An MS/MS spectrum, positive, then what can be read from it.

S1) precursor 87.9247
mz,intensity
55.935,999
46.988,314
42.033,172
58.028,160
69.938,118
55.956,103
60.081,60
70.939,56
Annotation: Reads as inorganic or metal-containing ion. (p = 0.80).

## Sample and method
Source: Homo sapiens
Mass spectrometer: 6545 Q-TOF LC/MS
Sample metadata: dose: 10 uL injection
Title: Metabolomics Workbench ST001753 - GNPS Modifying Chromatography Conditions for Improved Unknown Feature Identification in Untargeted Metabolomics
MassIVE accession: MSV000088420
